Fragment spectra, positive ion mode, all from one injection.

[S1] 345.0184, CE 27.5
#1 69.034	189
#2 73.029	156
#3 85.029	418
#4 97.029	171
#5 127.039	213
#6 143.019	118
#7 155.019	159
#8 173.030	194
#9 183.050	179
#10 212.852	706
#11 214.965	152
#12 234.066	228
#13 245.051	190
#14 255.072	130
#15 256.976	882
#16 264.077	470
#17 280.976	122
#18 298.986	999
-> By mass alone: 127.039 C6H7O3+, 97.029 C5H5O2+, 85.029 C4H5O2+, 73.029 C3H5O2+.

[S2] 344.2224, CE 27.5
#1 57.071	288 "C4H9+"
#2 67.055	99 "C5H7+"
#3 74.061	95 "C3H8NO+"
#4 79.055	240 "C6H7+"
#5 81.071	579 "C6H9+"
#6 91.055	161 "C7H7+"
#7 93.071	999 "C7H9+"
#8 95.086	77 "C7H11+"
#9 98.061	144 "C5H8NO+"
#10 105.034	486 "C7H5O+"
#11 105.070	82 "C8H9+"
#12 107.086	170 "C8H11+"
#13 121.102	569 "C9H13+"
#14 123.117	666 "C9H15+"
#15 149.096	433 "C10H13O+ (C11H17NO2 lost)"
#16 222.186	429 "C14H24NO+ (C7H6O2 lost)"
#17 329.065	85
#18 344.222	382 "C21H30NO3+ (precursor)"
-> Likely formula C21H29NO3 ([M+H]+, ion C21H30NO3+). (p = 0.84).

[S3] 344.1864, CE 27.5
#1 58.066	707 "C3H8N+"
#2 84.082	44 "C5H10N+"
#3 85.029	55 "C4H5O2+"
#4 107.050	117 "C7H7O+"
#5 115.055	37 "C9H7+"
#6 129.103	48
#7 137.060	292 "C8H9O2+"
#8 138.063	41
#9 143.049	106 "C10H7O+"
#10 151.075	60 "C9H11O2+ (C11H15NO2 lost)"
#11 163.112	62 "C11H15O+ (C9H11NO3 lost)"
#12 164.116	109
#13 175.076	126 "C11H11O2+ (C9H15NO2 lost)"
#14 192.102	31 "C11H14NO2+ (C9H12O2 lost)"
#15 254.176	41
#16 299.125	78
#17 301.144	39 "C18H21O4+ (C2H5N lost)"
#18 344.186	999 "C20H26NO4+ (precursor)"
-> Likely Tembetarine, COc1ccc(CC2c3cc(O)c(OC)cc3CC[N+]2(C)C)cc1O or a close isomer (C20H26NO4, [M]+). Likely class: Isoquinolines and derivatives. (p = 0.85).
Candidates for C20H26NO4 [M]+, with the chance of each: Tembetarine, COc1ccc(CC2c3cc(O)c(OC)cc3CC[N+]2(C)C)cc1O: 9% | COc1cc(CC2c3cc(O)c(OC)cc3CC[N+]2(C)C)ccc1O: 9% | COc1ccc(CC2c3cc(OC)c(O)cc3CC[N+]2(C)C)cc1O: 3% | none of these: 79%

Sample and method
Source given for the study: Zanthoxylum armatum
Instrument: Q Exactive
Study: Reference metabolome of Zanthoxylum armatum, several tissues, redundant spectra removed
